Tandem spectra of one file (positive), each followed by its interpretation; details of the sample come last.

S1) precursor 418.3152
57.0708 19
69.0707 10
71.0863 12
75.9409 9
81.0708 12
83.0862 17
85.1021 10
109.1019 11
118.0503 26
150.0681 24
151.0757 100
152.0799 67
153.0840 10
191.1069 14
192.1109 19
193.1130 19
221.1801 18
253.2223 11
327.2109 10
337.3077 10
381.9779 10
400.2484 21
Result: By mass alone: 118.0503 C4H8NO3+, 109.1019 C8H13+, 85.1021 C6H13+, 83.0862 C6H11+, 81.0708 C6H9+, 71.0863 C5H11+, 69.0707 C5H9+. No formula scored well. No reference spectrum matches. RT = 13.7 min

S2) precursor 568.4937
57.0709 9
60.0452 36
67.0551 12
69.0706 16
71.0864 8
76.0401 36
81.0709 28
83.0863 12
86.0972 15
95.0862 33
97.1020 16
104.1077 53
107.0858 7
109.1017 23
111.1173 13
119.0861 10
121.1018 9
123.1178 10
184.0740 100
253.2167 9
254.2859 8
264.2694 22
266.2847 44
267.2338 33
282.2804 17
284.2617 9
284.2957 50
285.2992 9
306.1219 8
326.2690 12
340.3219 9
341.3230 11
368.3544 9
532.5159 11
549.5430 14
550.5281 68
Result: By mass alone: 123.1178 C9H15+, 121.1018 C9H13+, 119.0861 C9H11+, 111.1173 C8H15+, 109.1017 C8H13+, 107.0858 C8H11+, 104.1077 C5H14NO+, 97.1020 C7H13+, 95.0862 C7H11+, 86.0972 C5H12N+, 83.0863 C6H11+, 81.0709 C6H9+, 76.0401 C2H6NO2+, 71.0864 C5H11+, 69.0706 C5H9+, 67.0551 C5H7+, 60.0452 C2H6NO+. No formula scored well. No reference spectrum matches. RT = 13.7 min

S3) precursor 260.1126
70.0660 15 C4H8N+ loss of C7H10O6
81.0343 100 C5H5O+ loss of C6H13NO5
81.0706 6 C6H9+ loss of C5H9NO6
86.0969 7 C5H12N+ loss of C6H6O6
105.0702 3
107.0501 4 C7H7O+ loss of C4H11NO5
107.0856 3
116.0710 4 C5H10NO2+ loss of C6H8O4
120.0813 14 C8H10N+ loss of C3H8O6
136.0762 14 C8H10NO+ loss of C3H8O5
188.1446 4
193.1344 9
196.9733 3
214.1062 15
214.1449 7
232.1725 16
233.1638 6
242.1035 8 C11H16NO5+ loss of H2O
242.1390 31
243.1420 4
Result: Best ion formula, uncertain: C11H18NO6+. (p = 0.70). RT = 13.7 min

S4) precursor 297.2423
57.0708 31 C4H9+
67.0550 23 C5H7+
69.0707 30 C5H9+
71.0863 24 C5H11+
81.0705 39 C6H9+
83.0862 33 C6H11+
85.1018 14 C6H13+
93.0700 10 C7H9+
95.0863 39 C7H11+
97.0655 12 C6H9O+
97.1019 21 C7H13+
99.0806 13 C6H11O+ loss of C12H22O2
107.0862 19 C8H11+ loss of C10H22O3
109.1017 26 C8H13+ loss of C10H20O3
111.0813 12 C7H11O+ loss of C11H22O2
111.1179 11 C8H15+ loss of C10H18O3
113.0967 15 C7H13O+ loss of C11H20O2
121.1018 29 C9H13+ loss of C9H20O3
123.1174 16 C9H15+ loss of C9H18O3
135.1172 24 C10H15+ loss of C8H18O3
137.1328 10 C10H17+ loss of C8H16O3
147.1179 11 C11H15+ loss of C7H18O3
149.1328 18 C11H17+ loss of C7H16O3
156.1391 13
173.1330 11
225.0450 11
233.9014 16
247.2422 14
256.2634 80
265.0206 10
265.2522 12
269.2234 39
279.2327 10 C18H31O2+ loss of H2O
281.0518 100
282.0528 13
283.0311 30
Result: The ion is C18H33O3+. (p = 1.00). RT = 13.7 min

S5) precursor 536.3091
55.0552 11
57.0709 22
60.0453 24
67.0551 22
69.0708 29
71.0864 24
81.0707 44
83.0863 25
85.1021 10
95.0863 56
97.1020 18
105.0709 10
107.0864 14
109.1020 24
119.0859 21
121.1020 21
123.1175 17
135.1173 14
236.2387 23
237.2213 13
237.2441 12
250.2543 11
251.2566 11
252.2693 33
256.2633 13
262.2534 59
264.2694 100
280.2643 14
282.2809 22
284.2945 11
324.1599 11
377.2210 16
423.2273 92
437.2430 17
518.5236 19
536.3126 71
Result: By mass alone: 135.1173 C10H15+, 123.1175 C9H15+, 121.1020 C9H13+, 119.0859 C9H11+, 109.1020 C8H13+, 107.0864 C8H11+, 105.0709 C8H9+, 97.1020 C7H13+, 95.0863 C7H11+, 85.1021 C6H13+, 83.0863 C6H11+, 81.0707 C6H9+, 71.0864 C5H11+, 69.0708 C5H9+, 67.0551 C5H7+, 60.0453 C2H6NO+. No formula scored well. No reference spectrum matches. RT = 13.7 min

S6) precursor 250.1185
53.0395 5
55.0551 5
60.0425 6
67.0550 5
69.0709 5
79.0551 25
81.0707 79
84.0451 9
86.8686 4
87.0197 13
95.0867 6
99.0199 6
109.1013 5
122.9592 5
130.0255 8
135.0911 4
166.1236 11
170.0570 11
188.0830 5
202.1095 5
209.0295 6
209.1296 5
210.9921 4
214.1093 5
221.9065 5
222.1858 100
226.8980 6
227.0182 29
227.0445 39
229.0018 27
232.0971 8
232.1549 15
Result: By mass alone: 170.0570 C6H8N3O3+, 166.1236 C10H16NO+, 99.0199 C3H3N2O2+, 84.0451 C4H6NO+, 81.0707 C6H9+, 79.0551 C6H7+, 67.0550 C5H7+. No formula scored well. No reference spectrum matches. RT = 13.7 min

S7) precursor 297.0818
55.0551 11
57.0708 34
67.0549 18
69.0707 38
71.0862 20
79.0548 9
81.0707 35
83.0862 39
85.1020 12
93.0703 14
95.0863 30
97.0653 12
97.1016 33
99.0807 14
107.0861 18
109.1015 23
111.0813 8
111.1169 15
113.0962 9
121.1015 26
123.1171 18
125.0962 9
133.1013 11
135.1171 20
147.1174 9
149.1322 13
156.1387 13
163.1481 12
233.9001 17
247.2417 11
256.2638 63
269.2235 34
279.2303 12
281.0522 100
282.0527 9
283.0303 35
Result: By mass alone: 111.0813 C7H11O+, 97.0653 C6H9O+, 95.0863 C7H11+, 93.0703 C7H9+, 85.1020 C6H13+, 83.0862 C6H11+, 81.0707 C6H9+, 79.0548 C6H7+, 71.0862 C5H11+, 69.0707 C5H9+, 67.0549 C5H7+, 55.0551 C4H7+. No formula scored well. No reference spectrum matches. RT = 13.7 min

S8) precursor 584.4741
57.0706 9 C4H9+
60.0452 37
67.0548 4
69.0705 11 C5H9+
70.0658 7
71.0862 9 C5H11+
81.0707 16 C6H9+
83.0860 13 C6H11+
85.1016 5 C6H13+
89.0605 34 C4H9O2+
95.0861 15 C7H11+
97.1017 10 C7H13+
109.1016 13 C8H13+
111.1169 4 C8H15+
123.1174 15 C9H15+
133.0865 15 C6H13O3+
236.2392 5 C16H30N+
251.2384 7 C17H31O+
252.2693 6 C17H34N+
262.2542 6 C18H32N+
268.2632 18
268.2967 6
270.2802 4 C17H36NO+
280.3001 47 C19H38N+
283.2625 6
284.2945 6
286.2754 5 C17H36NO2+
298.3116 79 C19H40NO+
316.3213 5 C19H42NO2+
322.3115 4
340.3218 49
524.5026 10
530.5319 6
548.5416 46
566.5525 100
584.4787 7 precursor
Result: The ion is C30H66NO9+. (p = 0.98). RT = 13.8 min

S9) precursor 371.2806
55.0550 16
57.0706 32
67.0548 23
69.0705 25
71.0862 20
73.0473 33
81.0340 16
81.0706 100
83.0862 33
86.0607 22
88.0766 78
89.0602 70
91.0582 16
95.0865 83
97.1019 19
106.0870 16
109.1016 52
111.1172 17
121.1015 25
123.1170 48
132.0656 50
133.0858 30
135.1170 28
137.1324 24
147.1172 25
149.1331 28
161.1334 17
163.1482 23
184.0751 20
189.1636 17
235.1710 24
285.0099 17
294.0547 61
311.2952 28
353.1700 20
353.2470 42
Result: By mass alone: 161.1334 C12H17+, 149.1331 C11H17+, 147.1172 C11H15+, 135.1170 C10H15+, 132.0656 C5H10NO3+, 123.1170 C9H15+, 121.1015 C9H13+, 111.1172 C8H15+, 109.1016 C8H13+, 106.0870 C4H12NO2+, 97.1019 C7H13+, 95.0865 C7H11+, 89.0602 C4H9O2+, 88.0766 C4H10NO+, 86.0607 C4H8NO+, 83.0862 C6H11+, 81.0706 C6H9+, 81.0340 C5H5O+, 71.0862 C5H11+, 69.0705 C5H9+, 67.0548 C5H7+, 57.0706 C4H9+, 55.0550 C4H7+. No formula scored well. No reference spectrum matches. RT = 13.8 min

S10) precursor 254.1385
57.0707 19 C4H9+ loss of C9H11NO4
69.0705 16 C5H9+ loss of C8H11NO4
71.0863 10 C5H11+ loss of C8H9NO4
81.0342 35 C5H5O+ loss of C8H15NO3
81.0705 13 C6H9+ loss of C7H11NO4
83.0862 17 C6H11+ loss of C7H9NO4
86.0607 10 C4H8NO+ loss of C9H12O3
88.0762 15 C4H10NO+ loss of C9H10O3
95.0861 13 C7H11+ loss of C6H9NO4
97.1017 12 C7H13+ loss of C6H7NO4
108.0449 9 C6H6NO+ loss of C7H14O3
109.1014 12 C8H13+ loss of C5H7NO4
111.1172 7 C8H15+ loss of C5H5NO4
125.0601 10 C7H9O2+ loss of C6H11NO2
140.0350 39 C6H6NO3+ loss of C7H14O
146.0606 7
149.1324 7 C11H17+ loss of C2H3NO4
160.0760 9 C10H10NO+ loss of C3H10O3
164.0709 14 C9H10NO2+ loss of C4H10O2
168.1025 13 C9H14NO2+ loss of C4H6O2
172.0755 13 C11H10NO+ loss of C2H10O3
176.0711 11 C10H10NO2+ loss of C3H10O2
176.1080 9 C11H14NO+ loss of C2H6O3
177.1030 63
188.0713 49 C11H10NO2+ loss of C2H10O2
190.0864 17 C11H12NO2+ loss of C2H8O2
195.1135 41
206.0818 29 C11H12NO3+ loss of C2H8O
208.0973 12 C11H14NO3+ loss of C2H6O
213.1608 12
218.0816 30
219.2107 14
236.0925 17
236.1286 14 C13H18NO3+ loss of H2O
237.1240 48
254.1394 100 precursor
Result: Best ion formula, uncertain: C13H20NO4+. The call may need more than this one scan. (p = 0.68). RT = 13.8 min

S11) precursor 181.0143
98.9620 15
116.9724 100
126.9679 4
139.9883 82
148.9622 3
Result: Likely inorganic or metal-containing ion. (p = 0.80). RT = 13.8 min

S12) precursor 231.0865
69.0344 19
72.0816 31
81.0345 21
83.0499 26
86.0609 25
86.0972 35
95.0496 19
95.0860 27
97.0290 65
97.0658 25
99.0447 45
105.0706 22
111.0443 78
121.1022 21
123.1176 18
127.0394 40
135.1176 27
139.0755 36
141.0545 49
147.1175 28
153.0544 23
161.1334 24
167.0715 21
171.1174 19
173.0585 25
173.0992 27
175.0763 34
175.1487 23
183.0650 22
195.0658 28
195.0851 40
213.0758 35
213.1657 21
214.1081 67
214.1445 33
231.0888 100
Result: Losses from the precursor: 2 H2O to 195.0658, CH2O2 + H2O to 167.0715, C5H8O4 to 99.0447, C6H10O5 to 69.0344. By mass alone: 167.0715 C9H11O3+, 127.0394 C6H7O3+, 111.0443 C6H7O2+, 99.0447 C5H7O2+, 97.0658 C6H9O+, 97.0290 C5H5O2+, 95.0860 C7H11+, 95.0496 C6H7O+, 86.0609 C4H8NO+, 83.0499 C5H7O+, 81.0345 C5H5O+, 72.0816 C4H10N+, 69.0344 C4H5O+. No formula scored well. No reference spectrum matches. RT = 13.8 min

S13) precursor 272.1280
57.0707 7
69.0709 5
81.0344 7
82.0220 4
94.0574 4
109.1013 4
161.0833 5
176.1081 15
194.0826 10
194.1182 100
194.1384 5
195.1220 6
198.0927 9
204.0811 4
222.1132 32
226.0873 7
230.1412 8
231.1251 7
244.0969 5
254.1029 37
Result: Best ion formula, uncertain: C16H18NO3+. RT = 13.8 min

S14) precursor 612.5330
57.0343 4 C3H5O+
57.0708 4 C4H9+
60.0452 22 C2H6NO+
62.0609 9 C2H8NO+
69.0707 8 C5H9+
89.0604 5
95.0865 5 C7H11+
97.1013 6 C7H13+
109.1019 5 C8H13+
123.1167 6 C9H15+
173.9093 6
264.2690 100 C18H34N+
282.2804 14 C18H36NO+
300.2898 8
306.2795 29 C20H36NO+
318.2195 5
318.3033 7
594.5750 15
612.5264 10
Result: Tentatively the lipid Cer 38:3;O2 (C38H71NO3, [M+Na]+). Another ion of the same compound would help confirm this. (p = 0.69). RT = 13.8 min

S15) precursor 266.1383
55.0550 24 C4H7+
57.0709 41 C4H9+
67.0551 32 C5H7+ loss of C9H13NO4
69.0707 65 C5H9+ loss of C9H11NO4
70.0657 14
70.0738 22
71.0861 19 C5H11+ loss of C9H9NO4
81.0706 62 C6H9+ loss of C8H11NO4
82.0739 27
83.0864 71 C6H11+ loss of C8H9NO4
84.0895 36
95.0862 72 C7H11+ loss of C7H9NO4
96.0898 32
97.1020 60 C7H13+ loss of C7H7NO4
98.1050 30
109.1017 28 C8H13+ loss of C6H7NO4
110.1048 28
111.1170 22 C8H15+ loss of C6H5NO4
121.1013 30 C9H13+ loss of C5H7NO4
122.1047 27
123.1177 15 C9H15+ loss of C5H5NO4
124.1209 13
135.1170 23 C10H15+ loss of C4H5NO4
136.1207 44
149.1327 23 C11H17+ loss of C3H3NO4
150.1360 27
163.1487 14 C12H19+ loss of C2HNO4
164.1515 14
176.1075 19 C11H14NO+ loss of C3H6O3
196.0608 19 C9H10NO4+ loss of C5H10
224.0926 100 C11H14NO4+ loss of C3H6
225.0426 23
227.0407 23
238.0868 30
248.2463 64
266.1396 32 precursor
Result: Best ion formula, uncertain: C14H20NO4+. (p = 0.72). RT = 13.8 min

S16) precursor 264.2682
55.0550 8 C4H7+
57.0707 12 C4H9+
67.0550 11 C5H7+ loss of C13H27N
69.0707 20 C5H9+ loss of C13H25N
71.0863 6 C5H11+ loss of C13H23N
81.0707 23 C6H9+ loss of C12H25N
83.0863 25 C6H11+ loss of C12H23N
85.0655 3
85.1017 4 C6H13+ loss of C12H21N
93.0705 5 C7H9+ loss of C11H25N
95.0862 31 C7H11+ loss of C11H23N
97.0652 3
97.1019 22 C7H13+ loss of C11H21N
99.0808 3
107.0860 7 C8H11+ loss of C10H23N
109.1017 19 C8H13+ loss of C10H21N
111.0810 3
111.1172 10 C8H15+ loss of C10H19N
121.1018 18 C9H13+ loss of C9H21N
123.1175 9 C9H15+ loss of C9H19N
135.1173 19 C10H15+ loss of C8H19N
137.1331 5 C10H17+ loss of C8H17N
139.1117 3
149.1329 12 C11H17+ loss of C7H17N
151.1489 5 C11H19+ loss of C7H15N
163.1483 7 C12H19+ loss of C6H15N
165.1640 4 C12H21+ loss of C6H13N
177.1640 4 C13H21+ loss of C5H13N
204.0666 5
223.0643 15
225.0435 35
226.0442 3
227.0238 3
246.2309 3
247.2427 22 C18H31+ loss of NH3
264.2690 100 precursor
Result: The ion is C18H34N+. Possibly formed in the source. (p = 1.00). RT = 13.8 min

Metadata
Source given for the study: cereal vinegar sediment (food)
Acquired on: Q Exactive HF-X
Method: positive mode, HSS T3, Q Exactive HF-X
Material: cereal vinegar sediment
Extract: 80% methanol
Dataset: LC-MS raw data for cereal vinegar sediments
